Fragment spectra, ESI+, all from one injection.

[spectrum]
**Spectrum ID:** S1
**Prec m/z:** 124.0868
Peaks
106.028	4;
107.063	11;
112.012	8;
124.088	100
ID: Ion C6H10N3+, likely [M+H]+ of C6H9N3; structure open. Elutes at 8.8 min.

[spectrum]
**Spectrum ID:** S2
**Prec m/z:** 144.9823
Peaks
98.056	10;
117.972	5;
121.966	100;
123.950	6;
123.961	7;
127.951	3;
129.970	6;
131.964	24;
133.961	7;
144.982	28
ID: Reads as inorganic or metal-containing ion. Elutes at 10.1 min.

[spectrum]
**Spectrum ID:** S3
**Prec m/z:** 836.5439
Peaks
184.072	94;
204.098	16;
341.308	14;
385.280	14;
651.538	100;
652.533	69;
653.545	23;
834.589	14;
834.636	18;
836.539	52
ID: Tentative composition C46H79NO10P+. Elutes at 9.6 min.

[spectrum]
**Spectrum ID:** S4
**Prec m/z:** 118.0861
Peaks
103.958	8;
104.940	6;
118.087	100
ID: Tentative composition C5H12NO2+. Elutes at 9.8 min.

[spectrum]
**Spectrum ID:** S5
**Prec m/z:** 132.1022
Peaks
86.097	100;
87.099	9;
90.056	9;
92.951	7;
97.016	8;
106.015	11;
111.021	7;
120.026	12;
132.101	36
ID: Ion C6H14NO2+, likely [M+H]+ of C6H13NO2; structure open. A better scan would help confirm this. Elutes at 8.9 min.
Annotated peaks: m/z 132.101 precursor; m/z 86.097 C5H12N+ (loss of CH2O2)
Structure candidates for C6H13NO2 [M+H]+, most likely first: Leucine, CC(C)CC(N)C(=O)O: 0.16; Isoleucine, CCC(C)C(N)C(=O)O: 0.03; none of these: 0.81

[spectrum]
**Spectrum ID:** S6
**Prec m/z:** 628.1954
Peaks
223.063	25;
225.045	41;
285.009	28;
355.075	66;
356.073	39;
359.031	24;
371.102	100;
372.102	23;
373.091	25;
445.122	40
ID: Reads as siloxane background ion. A better scan would help confirm this. Elutes at 9.2 min.

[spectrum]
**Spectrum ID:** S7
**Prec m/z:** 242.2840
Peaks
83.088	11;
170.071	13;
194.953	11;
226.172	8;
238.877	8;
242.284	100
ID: Ion formula C16H36N+; adduct and structure open. Elutes at 9.4 min.

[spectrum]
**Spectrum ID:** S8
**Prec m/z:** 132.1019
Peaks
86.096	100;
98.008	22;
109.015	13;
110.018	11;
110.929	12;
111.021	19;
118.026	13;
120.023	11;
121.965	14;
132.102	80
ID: Ion C6H14NO2+, likely [M+H]+ of C6H13NO2; structure open. Elutes at 9.5 min.

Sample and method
Species: Mus musculus
MS platform: Bruker impact HD (Q-TOF)
Study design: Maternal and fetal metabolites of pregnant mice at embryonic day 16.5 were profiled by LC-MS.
Time: embryonic day 16.5
Title: Maternal and fetal metabolites GF/SPF E16.5 (mouse)
Repository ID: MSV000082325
